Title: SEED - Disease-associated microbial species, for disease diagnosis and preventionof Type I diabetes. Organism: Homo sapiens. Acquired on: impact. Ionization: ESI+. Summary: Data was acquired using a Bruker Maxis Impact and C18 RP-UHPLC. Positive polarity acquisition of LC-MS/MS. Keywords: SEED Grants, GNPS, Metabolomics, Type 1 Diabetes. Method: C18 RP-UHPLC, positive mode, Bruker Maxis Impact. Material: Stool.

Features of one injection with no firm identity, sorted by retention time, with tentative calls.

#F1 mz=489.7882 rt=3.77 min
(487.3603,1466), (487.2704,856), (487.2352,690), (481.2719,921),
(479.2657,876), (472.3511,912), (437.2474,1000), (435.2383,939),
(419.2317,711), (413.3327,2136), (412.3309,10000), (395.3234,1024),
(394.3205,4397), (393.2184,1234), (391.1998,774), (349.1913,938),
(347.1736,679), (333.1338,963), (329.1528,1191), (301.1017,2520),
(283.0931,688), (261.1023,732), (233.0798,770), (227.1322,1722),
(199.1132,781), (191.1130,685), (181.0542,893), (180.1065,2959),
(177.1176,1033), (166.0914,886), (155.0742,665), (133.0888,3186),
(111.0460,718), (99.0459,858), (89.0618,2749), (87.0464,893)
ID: Small ions: 111.0460 C6H7O2+, 99.0459 C5H7O2+.

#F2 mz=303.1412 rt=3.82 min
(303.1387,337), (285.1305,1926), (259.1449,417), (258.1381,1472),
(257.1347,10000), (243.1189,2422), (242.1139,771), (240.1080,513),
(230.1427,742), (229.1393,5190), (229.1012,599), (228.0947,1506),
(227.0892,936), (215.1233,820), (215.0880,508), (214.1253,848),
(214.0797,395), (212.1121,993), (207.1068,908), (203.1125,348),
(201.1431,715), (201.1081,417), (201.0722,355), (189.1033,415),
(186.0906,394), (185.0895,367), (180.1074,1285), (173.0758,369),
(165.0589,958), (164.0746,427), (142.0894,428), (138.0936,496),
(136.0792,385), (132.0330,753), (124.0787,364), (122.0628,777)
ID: Mass differences fit H2O to 285.1305, CH2O2 to 257.1347, C2H4O2 to 243.1189, C2H2O3 to 229.1393.

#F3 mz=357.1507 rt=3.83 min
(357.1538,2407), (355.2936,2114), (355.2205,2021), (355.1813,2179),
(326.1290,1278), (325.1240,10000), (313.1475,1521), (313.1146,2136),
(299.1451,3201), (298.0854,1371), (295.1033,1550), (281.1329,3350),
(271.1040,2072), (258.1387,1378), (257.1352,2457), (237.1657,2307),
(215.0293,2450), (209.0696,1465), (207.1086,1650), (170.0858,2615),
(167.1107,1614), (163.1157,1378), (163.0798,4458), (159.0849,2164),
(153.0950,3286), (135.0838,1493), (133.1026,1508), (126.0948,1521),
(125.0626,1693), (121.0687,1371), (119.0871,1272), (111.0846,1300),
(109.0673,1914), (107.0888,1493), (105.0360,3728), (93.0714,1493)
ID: Mass differences fit CH4O to 325.1240. Small ions: 93.0714 C7H9+.

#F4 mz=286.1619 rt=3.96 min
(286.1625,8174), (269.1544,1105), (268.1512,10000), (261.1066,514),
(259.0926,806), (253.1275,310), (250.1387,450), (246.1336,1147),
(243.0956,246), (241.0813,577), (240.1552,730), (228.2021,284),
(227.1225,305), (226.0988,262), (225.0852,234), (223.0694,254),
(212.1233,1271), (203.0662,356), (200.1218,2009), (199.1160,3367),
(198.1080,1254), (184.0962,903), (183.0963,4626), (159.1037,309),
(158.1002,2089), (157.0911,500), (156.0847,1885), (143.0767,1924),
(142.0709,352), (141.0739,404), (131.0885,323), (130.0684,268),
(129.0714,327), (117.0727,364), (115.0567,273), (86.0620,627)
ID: Mass differences fit H2O to 268.1512. Small ions: 86.0620 C4H8NO+.

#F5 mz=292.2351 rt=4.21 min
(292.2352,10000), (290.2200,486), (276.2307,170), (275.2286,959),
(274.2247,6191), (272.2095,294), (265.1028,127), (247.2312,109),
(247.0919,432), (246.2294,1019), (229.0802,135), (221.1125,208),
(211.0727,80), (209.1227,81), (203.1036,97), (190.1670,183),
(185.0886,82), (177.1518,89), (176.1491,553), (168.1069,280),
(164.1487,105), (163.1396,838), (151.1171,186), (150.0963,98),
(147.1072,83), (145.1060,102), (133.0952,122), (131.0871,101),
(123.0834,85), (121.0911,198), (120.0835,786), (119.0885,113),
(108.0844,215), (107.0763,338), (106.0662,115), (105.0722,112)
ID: Mass differences fit H2O to 274.2247, CH2O2 to 246.2294.

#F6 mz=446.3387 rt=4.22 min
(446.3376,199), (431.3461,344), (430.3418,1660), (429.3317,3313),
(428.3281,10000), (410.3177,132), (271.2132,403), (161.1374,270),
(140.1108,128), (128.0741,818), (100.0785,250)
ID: Mass differences fit H2O to 428.3281. Ranked ion formulas (unconfirmed): C26H44N3O3+ (score 0.61, explains 72%). The first would be C26H43N3O3 as [M+H]+.

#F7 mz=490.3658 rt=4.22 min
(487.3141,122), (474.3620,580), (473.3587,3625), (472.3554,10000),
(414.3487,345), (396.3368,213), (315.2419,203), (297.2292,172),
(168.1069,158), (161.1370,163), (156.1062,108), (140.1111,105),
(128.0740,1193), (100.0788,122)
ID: Mass differences fit H2O to 472.3554. Ranked ion formulas (unconfirmed): C26H53NO5P+ (score 0.20, explains 80%).

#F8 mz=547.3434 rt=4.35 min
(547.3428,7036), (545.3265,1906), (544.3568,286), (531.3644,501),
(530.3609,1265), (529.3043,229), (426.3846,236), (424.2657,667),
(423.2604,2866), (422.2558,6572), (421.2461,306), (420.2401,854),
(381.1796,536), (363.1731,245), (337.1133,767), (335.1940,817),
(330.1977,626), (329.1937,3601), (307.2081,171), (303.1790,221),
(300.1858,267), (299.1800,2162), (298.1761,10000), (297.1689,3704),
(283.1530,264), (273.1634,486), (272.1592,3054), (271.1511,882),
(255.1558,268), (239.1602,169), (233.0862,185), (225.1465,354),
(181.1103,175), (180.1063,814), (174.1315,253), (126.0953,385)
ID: Ranked ion formulas (unconfirmed): C27H51N2O7S+ (score 0.15, explains 87%).

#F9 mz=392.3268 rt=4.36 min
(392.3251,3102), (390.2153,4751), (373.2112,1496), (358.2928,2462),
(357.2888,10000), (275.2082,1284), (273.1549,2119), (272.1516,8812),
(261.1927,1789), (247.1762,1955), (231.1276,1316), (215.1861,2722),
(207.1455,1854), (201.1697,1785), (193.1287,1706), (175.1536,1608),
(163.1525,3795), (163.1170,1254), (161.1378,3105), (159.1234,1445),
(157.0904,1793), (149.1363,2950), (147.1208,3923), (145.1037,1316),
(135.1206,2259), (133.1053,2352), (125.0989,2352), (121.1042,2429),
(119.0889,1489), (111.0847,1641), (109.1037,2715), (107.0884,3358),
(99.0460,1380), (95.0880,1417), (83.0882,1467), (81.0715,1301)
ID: Mass differences fit H2O + NH3 to 357.2888. Small ions: 99.0460 C5H7O2+, 81.0715 C6H9+.

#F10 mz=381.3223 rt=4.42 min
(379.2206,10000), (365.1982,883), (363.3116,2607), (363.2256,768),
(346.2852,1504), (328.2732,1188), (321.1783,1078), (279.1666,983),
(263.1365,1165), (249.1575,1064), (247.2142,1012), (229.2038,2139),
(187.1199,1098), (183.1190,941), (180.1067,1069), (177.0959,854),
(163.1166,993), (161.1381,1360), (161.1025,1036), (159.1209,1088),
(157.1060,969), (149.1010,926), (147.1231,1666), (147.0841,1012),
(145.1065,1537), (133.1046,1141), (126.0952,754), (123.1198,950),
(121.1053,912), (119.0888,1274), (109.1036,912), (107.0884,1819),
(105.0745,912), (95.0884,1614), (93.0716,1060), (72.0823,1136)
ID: Mass differences fit H2O to 363.3116, H2O + NH3 to 346.2852. Small ions: 93.0716 C7H9+, 72.0823 C4H10N+.

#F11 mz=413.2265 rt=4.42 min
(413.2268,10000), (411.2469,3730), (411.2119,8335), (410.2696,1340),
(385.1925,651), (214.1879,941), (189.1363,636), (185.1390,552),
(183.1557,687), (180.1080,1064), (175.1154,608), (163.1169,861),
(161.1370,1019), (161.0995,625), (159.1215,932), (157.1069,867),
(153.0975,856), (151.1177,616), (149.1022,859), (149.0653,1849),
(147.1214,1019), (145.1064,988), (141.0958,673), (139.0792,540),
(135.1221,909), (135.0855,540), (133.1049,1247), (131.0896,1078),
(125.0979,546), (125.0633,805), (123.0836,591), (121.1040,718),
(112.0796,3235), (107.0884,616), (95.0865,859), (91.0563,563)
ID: Small ions: 125.0979 C8H13O+, 95.0865 C7H11+.

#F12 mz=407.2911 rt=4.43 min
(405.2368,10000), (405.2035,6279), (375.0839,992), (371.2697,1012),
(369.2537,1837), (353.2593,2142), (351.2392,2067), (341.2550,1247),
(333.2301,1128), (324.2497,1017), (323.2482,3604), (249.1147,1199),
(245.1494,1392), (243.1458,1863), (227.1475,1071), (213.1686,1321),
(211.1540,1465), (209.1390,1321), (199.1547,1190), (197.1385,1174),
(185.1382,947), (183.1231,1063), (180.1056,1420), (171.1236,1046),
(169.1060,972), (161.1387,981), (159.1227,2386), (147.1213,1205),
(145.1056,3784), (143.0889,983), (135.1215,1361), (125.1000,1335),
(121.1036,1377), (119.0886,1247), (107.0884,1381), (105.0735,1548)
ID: Mass differences fit 2 H2O to 371.2697, 3 H2O to 353.2593.

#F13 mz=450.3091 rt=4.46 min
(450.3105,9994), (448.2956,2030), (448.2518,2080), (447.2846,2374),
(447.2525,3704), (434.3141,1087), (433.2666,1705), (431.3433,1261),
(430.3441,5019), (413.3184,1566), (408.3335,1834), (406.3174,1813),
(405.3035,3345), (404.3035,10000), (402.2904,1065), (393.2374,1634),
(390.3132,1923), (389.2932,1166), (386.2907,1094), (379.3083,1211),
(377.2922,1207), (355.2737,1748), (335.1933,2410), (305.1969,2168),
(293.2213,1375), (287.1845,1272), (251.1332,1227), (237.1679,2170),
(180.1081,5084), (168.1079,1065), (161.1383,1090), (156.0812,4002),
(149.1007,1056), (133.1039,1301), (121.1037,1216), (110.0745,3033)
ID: Mass differences fit CO2 to 406.3174, CH2O2 to 404.3035, CH2O2 + H2O to 386.2907.

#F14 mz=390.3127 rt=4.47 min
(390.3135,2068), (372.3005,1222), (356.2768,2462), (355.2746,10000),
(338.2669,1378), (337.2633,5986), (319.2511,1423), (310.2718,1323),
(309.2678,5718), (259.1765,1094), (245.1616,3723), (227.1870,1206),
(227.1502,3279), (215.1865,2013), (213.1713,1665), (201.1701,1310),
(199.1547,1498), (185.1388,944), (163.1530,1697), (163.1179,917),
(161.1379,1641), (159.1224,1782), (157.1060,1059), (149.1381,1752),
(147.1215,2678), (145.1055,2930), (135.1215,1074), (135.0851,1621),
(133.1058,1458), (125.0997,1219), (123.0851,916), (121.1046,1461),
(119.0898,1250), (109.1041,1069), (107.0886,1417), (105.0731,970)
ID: Mass differences fit H2O to 372.3005, H2O + NH3 to 355.2746. Small ions: 149.1381 C5H17N4O+. Ranked ion formulas (unconfirmed): C23H40N3O2+ (score 0.24, explains 41%).

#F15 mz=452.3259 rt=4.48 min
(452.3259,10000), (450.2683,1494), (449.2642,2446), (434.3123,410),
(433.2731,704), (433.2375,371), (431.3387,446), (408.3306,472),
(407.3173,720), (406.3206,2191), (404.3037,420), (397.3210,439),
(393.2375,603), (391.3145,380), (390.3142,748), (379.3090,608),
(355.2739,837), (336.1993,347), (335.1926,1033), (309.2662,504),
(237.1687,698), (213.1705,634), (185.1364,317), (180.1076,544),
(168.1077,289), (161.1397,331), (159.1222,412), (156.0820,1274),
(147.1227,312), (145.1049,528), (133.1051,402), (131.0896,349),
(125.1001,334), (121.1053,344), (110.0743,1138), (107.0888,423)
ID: Mass differences fit H2O to 434.3123, CH2O2 to 406.3206. Small ions: 161.1397 C6H17N4O+.
